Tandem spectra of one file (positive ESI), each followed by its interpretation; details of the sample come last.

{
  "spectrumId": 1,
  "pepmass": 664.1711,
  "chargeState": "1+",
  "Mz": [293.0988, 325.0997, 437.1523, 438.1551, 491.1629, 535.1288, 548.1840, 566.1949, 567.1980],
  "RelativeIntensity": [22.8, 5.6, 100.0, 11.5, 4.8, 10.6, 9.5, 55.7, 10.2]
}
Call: Mass differences fit H3PO4 to 566.1949, C5H7NO3 to 535.1288. Formula: undetermined. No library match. Retention 0.6 min.

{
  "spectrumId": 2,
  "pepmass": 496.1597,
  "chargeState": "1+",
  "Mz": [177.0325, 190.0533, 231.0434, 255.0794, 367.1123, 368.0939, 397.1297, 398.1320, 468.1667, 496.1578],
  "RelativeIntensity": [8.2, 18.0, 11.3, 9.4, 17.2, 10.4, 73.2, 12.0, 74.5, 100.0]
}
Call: Mass differences fit CO to 468.1667. Formula: undetermined. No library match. Retention 1.1 min.

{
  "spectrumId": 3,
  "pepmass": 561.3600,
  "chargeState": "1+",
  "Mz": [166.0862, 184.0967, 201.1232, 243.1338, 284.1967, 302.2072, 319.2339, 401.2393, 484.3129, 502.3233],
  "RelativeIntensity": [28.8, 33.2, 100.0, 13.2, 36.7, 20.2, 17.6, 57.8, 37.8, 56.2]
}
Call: Likely deferoxamine, CC(=O)N(O)CCCCCNC(=O)CCC(=O)N(O)CCCCCNC(=O)CCC(=O)N(O)CCCCCN or a close isomer (C25H48N6O8, [M+H]+). Likely class: Fatty Acyls. Confidence 0.85. Retention 1.9 min.
Fragment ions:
- 166.0862: C9H12NO2+
- 184.0967: C9H14NO3+
- 201.1232: C9H17N2O3+
- 243.1338: C11H19N2O4+
- 284.1967: C14H26N3O3+
- 302.2072: C14H28N3O4+
- 319.2339: C14H31N4O4+
- 401.2393: C18H33N4O6+
- 484.3129: C23H42N5O6+
- 502.3233: C23H44N5O7+
Chance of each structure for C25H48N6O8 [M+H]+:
- deferoxamine, CC(=O)N(O)CCCCCNC(=O)CCC(=O)N(O)CCCCCNC(=O)CCC(=O)N(O)CCCCCN, p=24%
- none of these, p=76%

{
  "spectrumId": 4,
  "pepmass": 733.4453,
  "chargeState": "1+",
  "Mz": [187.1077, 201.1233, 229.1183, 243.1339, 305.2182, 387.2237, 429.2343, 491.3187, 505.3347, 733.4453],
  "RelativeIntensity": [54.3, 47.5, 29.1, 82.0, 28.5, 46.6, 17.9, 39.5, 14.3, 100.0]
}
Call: Best ion formula, uncertain: C32H61N8O11+. Confidence 0.58. Retention 2.4 min.
Fragment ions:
- 187.1077: C8H15N2O3+
- 201.1233: C9H17N2O3+
- 229.1183: C10H17N2O4+
- 243.1339: C11H19N2O4+
- 305.2182: C13H29N4O4+
- 491.3187: C21H43N6O7+
- 505.3347: C22H45N6O7+
- 733.4453: C32H61N8O11+ precursor

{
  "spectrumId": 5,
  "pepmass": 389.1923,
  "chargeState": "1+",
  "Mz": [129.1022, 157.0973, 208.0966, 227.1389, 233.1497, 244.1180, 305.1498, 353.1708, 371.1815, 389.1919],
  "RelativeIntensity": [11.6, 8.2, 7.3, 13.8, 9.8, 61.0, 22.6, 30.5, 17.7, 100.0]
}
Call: Mass differences fit H2O to 371.1815, 2 H2O to 353.1708, C6H10O5 to 227.1389. Fragments with one fitting formula: 157.0973 C7H13N2O2+, 129.1022 C6H13N2O+. Tentative formulas, best first: C17H29N2O8+, score 0.42. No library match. Retention 1.6 min.

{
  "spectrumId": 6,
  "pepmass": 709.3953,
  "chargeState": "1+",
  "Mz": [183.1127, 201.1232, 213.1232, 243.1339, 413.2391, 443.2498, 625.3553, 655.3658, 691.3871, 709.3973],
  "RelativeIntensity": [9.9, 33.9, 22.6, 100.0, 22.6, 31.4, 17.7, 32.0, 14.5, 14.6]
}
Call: Mass differences fit H2O to 691.3871, 3 H2O to 655.3658. Formula: undetermined. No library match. Retention 2.1 min.

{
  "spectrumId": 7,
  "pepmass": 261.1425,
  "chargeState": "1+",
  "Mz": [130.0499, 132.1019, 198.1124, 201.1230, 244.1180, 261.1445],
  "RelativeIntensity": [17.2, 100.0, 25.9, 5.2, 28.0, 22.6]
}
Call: Fragments with one fitting formula: 132.1019 C6H14NO2+. Tentative formulas, best first: C9H22N2NaO5+, score 0.12. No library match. Retention 1.1 min.

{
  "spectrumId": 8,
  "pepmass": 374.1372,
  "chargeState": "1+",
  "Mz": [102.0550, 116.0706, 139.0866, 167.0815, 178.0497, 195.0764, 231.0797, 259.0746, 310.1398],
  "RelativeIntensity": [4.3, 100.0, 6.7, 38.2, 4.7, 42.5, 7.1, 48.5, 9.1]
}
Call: C15H24N3O6S+; most likely C15H23N3O6S as [M+H]+. No structure assigned. Confidence 0.76. Retention 0.6 min.
Fragment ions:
- 102.0550: C4H8NO2+
- 116.0706: C5H10NO2+
- 139.0866: C7H11N2O+
- 167.0815: C8H11N2O2+
- 178.0497: C9H8NO3+
- 195.0764: C9H11N2O3+
- 231.0797: C9H15N2O3S+
- 259.0746: C10H15N2O4S+
- 310.1398: C14H20N3O5+
Chance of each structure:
- CS(=O)CCC(NC(=O)C1CCC(=O)N1)C(=O)N1CCCC1C(=O)O as [M+H]+ (in silico), p=13%
- CS(=O)CCC(NC(=O)C(N)CCC(=O)O)C(=O)N1CCCC1C(=O)O as [M+H-H2O]+ (in silico), p=6%
- none of these, p=81%

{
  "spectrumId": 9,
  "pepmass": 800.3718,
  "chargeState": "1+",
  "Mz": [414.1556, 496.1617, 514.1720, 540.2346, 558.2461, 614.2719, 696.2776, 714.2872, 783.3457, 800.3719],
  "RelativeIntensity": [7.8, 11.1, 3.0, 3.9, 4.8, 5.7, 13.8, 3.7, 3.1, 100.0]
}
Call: Mass differences fit NH3 to 783.3457. Formula: undetermined. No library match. Retention 2.0 min.

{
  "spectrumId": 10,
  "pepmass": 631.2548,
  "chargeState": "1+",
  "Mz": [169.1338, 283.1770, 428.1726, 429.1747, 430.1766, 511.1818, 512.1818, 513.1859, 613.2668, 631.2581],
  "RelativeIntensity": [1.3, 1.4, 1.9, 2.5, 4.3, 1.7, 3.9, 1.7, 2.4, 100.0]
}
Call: Fragments with one fitting formula: 169.1338 C9H17N2O+. Formula: undetermined. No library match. Retention 1.9 min.

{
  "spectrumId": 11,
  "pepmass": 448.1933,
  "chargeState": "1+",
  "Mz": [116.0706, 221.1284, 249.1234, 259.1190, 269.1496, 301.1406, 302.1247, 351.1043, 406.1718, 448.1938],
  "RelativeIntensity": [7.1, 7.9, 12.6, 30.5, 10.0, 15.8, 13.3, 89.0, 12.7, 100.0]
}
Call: C19H26N7O6+; most likely C19H25N7O6 as [M+H]+. No structure assigned. Confidence 0.77. Retention 1.6 min.
Fragment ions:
- 116.0706: C5H10NO2+
- 221.1284: C12H17N2O2+
- 249.1234: C13H17N2O3+
- 259.1190: C13H15N4O2+
- 269.1496: C13H21N2O4+
- 301.1406: C14H17N6O2+
- 302.1247: C14H16N5O3+
- 351.1043: C13H15N6O6+
- 406.1718: C18H24N5O6+
- 448.1938: C19H26N7O6+ precursor

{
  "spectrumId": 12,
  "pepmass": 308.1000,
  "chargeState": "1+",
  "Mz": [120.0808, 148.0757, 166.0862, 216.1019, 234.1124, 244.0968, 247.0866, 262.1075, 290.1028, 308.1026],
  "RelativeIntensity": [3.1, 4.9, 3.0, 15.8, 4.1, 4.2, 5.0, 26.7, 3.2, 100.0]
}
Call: Fragments with one fitting formula: 120.0808 C8H10N+. Tentative formulas, best first: C10H19N3O6P+, score 0.28. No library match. Retention 2.4 min.

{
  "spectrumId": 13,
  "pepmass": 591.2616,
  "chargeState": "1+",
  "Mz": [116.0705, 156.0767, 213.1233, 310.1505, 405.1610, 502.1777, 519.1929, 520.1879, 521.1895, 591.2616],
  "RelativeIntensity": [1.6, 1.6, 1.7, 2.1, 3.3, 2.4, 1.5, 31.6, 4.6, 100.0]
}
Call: Fragments with one fitting formula: 156.0767 C6H10N3O2+, 116.0705 C5H10NO2+. Formula: undetermined. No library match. Retention 1.9 min.

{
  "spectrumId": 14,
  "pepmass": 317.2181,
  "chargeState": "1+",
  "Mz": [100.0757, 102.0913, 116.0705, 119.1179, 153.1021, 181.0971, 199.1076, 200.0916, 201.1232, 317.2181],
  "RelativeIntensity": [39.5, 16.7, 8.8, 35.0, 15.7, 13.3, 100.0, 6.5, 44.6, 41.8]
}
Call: C14H29N4O4+; most likely C14H28N4O4 as [M+H]+. No structure assigned. Confidence 0.87. Retention 0.7 min.
Fragment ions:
- 100.0757: C5H10NO+
- 102.0913: C5H12NO+
- 116.0705: C5H10NO2+
- 119.1179: C5H15N2O+
- 153.1021: C8H13N2O+
- 199.1076: C9H15N2O3+
- 200.0916: C9H14NO4+
- 201.1232: C9H17N2O3+
- 317.2181: C14H29N4O4+ precursor
Chance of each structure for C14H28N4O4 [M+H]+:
- NCCCCCN(O)C(=O)CCC(=O)NCCCCC=NO (in silico), p=22%
- none of these, p=78%

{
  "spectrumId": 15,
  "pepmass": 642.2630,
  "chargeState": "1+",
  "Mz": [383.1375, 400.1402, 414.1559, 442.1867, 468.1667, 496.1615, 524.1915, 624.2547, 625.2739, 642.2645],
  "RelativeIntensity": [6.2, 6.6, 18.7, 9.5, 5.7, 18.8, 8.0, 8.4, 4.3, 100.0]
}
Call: Mass differences fit H2O to 624.2547. Tentative formulas, best first: C32H40N3O11+, score 0.10. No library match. Retention 2.0 min.

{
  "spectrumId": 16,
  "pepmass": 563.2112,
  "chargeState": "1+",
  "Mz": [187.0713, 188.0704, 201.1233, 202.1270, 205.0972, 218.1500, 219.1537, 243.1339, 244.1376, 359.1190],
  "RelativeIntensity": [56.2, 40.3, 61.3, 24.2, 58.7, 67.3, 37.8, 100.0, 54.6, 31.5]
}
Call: Formula: undetermined. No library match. Retention 2.0 min.

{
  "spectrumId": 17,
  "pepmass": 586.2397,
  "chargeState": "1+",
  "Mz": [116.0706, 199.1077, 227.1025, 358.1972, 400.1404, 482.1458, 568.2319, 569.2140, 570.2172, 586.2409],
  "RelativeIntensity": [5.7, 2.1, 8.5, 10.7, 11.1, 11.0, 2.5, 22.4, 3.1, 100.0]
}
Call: Mass differences fit NH3 to 569.2140. Fragments with one fitting formula: 116.0706 C5H10NO2+. Tentative formulas, best first: C30H40N3O5S2+, score 0.40. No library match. Retention 2.0 min.

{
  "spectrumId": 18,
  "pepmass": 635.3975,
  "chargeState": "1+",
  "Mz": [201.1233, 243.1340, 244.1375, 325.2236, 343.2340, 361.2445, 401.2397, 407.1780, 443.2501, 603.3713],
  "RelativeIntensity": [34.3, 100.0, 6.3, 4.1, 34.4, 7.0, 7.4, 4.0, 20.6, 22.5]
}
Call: C28H55N6O10+; most likely C28H54N6O10 as [M+H]+. No structure assigned. Confidence 0.82. Retention 2.4 min.
Fragment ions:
- 201.1233: C9H17N2O3+
- 243.1340: C11H19N2O4+
- 325.2236: C16H29N4O3+
- 343.2340: C16H31N4O4+
- 361.2445: C16H33N4O5+
- 401.2397: C18H33N4O6+
- 407.1780: C15H27N4O9+
- 443.2501: C20H35N4O7+
- 603.3713: C27H51N6O9+

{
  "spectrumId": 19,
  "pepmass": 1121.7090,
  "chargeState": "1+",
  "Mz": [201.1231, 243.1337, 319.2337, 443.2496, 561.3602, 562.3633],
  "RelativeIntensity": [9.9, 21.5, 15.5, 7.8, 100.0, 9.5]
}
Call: Composition C50H97N12O16+; not identified further. Some main peaks are unassigned, so the spectrum may be mixed. Retention 2.3 min.

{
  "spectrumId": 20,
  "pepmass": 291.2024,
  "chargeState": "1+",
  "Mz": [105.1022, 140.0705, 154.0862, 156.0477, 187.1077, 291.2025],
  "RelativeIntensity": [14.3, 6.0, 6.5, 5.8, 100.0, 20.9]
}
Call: Fragments with one fitting formula: 154.0862 C8H12NO2+, 140.0705 C7H10NO2+, 105.1022 C4H13N2O+. Tentative formulas, best first: C12H27N4O4+, score 0.44. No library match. Retention 1.9 min.

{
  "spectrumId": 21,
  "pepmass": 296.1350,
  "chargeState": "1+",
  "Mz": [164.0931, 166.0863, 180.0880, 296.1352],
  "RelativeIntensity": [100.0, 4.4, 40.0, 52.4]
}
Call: Best ion formula, uncertain: C12H18N5O4+. Confidence 0.71. Retention 1.1 min.
Fragment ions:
- 164.0931: C7H10N5+
- 166.0863: C9H12NO2+
- 180.0880: C7H10N5O+
- 296.1352: C12H18N5O4+ precursor
Chance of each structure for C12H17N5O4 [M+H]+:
- N6,N6-Dimethyladenosine, CN(C)c1ncnc2c1ncn2C1OC(CO)C(O)C1O, p=16%
- none of these, p=84%

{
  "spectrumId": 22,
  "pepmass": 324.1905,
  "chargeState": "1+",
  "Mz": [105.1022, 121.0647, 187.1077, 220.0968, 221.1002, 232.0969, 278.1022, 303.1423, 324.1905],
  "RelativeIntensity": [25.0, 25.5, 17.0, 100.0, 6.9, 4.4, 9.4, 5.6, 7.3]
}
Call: Tentative formulas, best first: C16H26N3O4+, score 0.59. If right, neutral C16H25N3O4, [M+H]+. Assuming C16H26N3O4+: fragment formulas: 232.0969 C13H14NO3+, 220.0968 C12H14NO3+, 187.1077 C8H15N2O3+, 121.0647 C8H9O+, 105.1022 C4H13N2O+. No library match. Retention 1.4 min.

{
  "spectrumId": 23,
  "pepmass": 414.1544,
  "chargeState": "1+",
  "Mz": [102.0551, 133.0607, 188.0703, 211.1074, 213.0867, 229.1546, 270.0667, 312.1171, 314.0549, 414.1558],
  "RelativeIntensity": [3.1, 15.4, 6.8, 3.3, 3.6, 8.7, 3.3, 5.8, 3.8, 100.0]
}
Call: Fragments with one fitting formula: 102.0551 C4H8NO2+. Formula: undetermined. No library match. Retention 1.0 min.

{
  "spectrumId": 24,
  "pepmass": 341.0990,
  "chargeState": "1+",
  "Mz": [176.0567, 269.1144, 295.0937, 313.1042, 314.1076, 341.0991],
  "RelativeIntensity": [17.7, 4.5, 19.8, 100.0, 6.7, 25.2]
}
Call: Tentatively Nc1nc2ncc(CN(C=O)c3ccc(C(=O)O)cc3)nc2c(=O)[nH]1 (C15H12N6O4, [M+H]+). Confidence 0.55. Retention 1.8 min.
Fragment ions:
- 176.0567: C7H6N5O+
- 269.1144: C13H13N6O+
- 295.0937: C14H11N6O2+
- 313.1042: C14H13N6O3+
- 341.0991: C15H13N6O4+ precursor
Chance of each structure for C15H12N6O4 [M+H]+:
- Nc1nc2ncc(CN(C=O)c3ccc(C(=O)O)cc3)nc2c(=O)[nH]1, p=55%
- Nc1nc2ncc(CNc3ccc(C(=O)C(=O)O)cc3)nc2c(=O)[nH]1, p=5%
- none of these, p=40%

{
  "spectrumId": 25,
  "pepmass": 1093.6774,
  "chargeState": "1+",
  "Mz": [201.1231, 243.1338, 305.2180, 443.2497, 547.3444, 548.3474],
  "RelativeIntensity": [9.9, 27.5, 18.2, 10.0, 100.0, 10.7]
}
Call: Best ion formula, uncertain: C48H93N12O16+. Another ion of the same compound would help confirm this. Some main peaks are unassigned, so the spectrum may be mixed. Retention 2.2 min.

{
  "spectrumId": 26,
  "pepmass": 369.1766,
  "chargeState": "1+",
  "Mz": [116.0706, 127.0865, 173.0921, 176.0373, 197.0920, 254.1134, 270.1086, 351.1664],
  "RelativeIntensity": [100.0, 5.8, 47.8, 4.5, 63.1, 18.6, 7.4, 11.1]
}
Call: Best ion formula, uncertain: C16H25N4O6+. Confidence 0.85. Retention 1.6 min.
Fragment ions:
- 116.0706: C5H10NO2+
- 127.0865: C6H11N2O+
- 173.0921: C7H13N2O3+
- 197.0920: C9H13N2O3+
- 254.1134: C11H16N3O4+
- 270.1086: C11H16N3O5+
- 351.1664: C16H23N4O5+

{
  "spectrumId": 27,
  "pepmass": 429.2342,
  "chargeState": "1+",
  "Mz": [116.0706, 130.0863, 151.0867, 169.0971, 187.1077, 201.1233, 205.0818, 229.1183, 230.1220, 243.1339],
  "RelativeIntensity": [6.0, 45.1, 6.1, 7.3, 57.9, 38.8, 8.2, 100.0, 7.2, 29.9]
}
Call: C19H33N4O7+; most likely C19H32N4O7 as [M+H]+. No structure assigned. Confidence 0.74. Retention 2.0 min.
Fragment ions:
- 116.0706: C5H10NO2+
- 130.0863: C6H12NO2+
- 151.0867: C8H11N2O+
- 169.0971: C8H13N2O2+
- 187.1077: C8H15N2O3+
- 201.1233: C9H17N2O3+
- 205.0818: C7H13N2O5+
- 229.1183: C10H17N2O4+
- 243.1339: C11H19N2O4+

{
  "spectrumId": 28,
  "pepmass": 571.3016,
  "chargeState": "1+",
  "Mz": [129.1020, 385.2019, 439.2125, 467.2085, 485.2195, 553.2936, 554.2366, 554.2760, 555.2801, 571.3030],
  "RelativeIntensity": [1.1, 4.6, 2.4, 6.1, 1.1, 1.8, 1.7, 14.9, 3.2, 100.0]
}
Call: Mass differences fit NH3 to 554.2760. Tentative formulas, best first: C32H39N6O4+, score 0.55. If right, neutral C32H38N6O4, [M+H]+. Assuming C32H39N6O4+: assigned ions: 554.2760 C32H36N5O4+, 553.2936 C32H37N6O3+, 485.2195 C28H29N4O4+, 467.2085 C28H27N4O3+, 439.2125 C27H27N4O2+, 385.2019 C24H25N4O+, 129.1020 C6H13N2O+. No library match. Retention 1.4 min.

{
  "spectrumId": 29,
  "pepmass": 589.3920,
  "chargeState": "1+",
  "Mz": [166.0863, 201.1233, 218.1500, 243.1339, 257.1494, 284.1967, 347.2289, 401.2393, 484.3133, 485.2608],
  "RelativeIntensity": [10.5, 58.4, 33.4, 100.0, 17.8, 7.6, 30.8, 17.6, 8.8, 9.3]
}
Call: Formula: undetermined. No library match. Retention 2.4 min.

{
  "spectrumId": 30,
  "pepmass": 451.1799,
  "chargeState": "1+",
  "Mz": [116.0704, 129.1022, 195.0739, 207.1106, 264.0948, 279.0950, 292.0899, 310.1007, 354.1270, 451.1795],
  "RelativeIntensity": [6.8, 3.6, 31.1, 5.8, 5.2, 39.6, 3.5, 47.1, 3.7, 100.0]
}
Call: Fragments with one fitting formula: 129.1022 C6H13N2O+, 116.0704 C5H10NO2+. Tentative formulas, best first: C18H28N4NaO8+, score 0.16. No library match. Retention 1.9 min.

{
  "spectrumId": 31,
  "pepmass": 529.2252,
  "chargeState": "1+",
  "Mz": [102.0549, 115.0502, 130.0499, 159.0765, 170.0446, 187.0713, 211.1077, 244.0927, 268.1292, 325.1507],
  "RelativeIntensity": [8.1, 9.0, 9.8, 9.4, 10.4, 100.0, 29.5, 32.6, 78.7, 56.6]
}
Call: Fragments with one fitting formula: 159.0765 C6H11N2O3+, 130.0499 C5H8NO3+, 115.0502 C4H7N2O2+, 102.0549 C4H8NO2+. Tentative formulas, best first: C21H33N6O10+, score 0.36. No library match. Retention 1.3 min.

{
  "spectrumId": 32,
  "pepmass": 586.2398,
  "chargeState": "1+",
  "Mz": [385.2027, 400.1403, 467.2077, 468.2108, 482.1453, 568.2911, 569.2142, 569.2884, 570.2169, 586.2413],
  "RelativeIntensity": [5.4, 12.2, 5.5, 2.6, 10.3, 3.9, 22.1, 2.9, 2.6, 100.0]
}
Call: Mass differences fit NH3 to 569.2142. Tentative formulas, best first: C30H40N3O5S2+, score 0.35. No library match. Retention 1.3 min.

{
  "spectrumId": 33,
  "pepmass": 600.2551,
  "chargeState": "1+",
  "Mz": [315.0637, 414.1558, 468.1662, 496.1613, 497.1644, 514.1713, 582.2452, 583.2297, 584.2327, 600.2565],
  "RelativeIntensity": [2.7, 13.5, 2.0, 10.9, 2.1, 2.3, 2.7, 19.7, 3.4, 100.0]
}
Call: Mass differences fit NH3 to 583.2297, H2O to 582.2452. Tentative formulas, best first: C30H38N3O10+, score 0.71. If right, neutral C30H37N3O10, [M+H]+. Assuming C30H38N3O10+: assigned ions: 583.2297 C30H35N2O10+, 582.2452 C30H36N3O9+, 514.1713 C26H28NO10+, 496.1613 C26H26NO9+, 468.1662 C25H26NO8+, 414.1558 C22H24NO7+. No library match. Retention 1.9 min.

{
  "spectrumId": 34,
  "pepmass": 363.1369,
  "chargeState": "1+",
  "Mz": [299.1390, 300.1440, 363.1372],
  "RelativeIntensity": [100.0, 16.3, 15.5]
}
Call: Best ion formula, uncertain: C18H23N2O4S+. Confidence 0.61. Retention 1.6 min.
Fragment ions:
- 299.1390: C17H19N2O3+
- 363.1372: C18H23N2O4S+ precursor

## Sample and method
Sample origin: Streptomyces sp.
Instrument: Q Exactive
Study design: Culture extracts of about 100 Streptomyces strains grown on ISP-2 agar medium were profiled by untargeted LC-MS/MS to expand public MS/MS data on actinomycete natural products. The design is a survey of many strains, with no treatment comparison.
Material: culture extract
Extract: methanol
Method: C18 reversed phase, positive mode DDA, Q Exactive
Medium: ISP-2 agar
Time: 14 days
Dataset: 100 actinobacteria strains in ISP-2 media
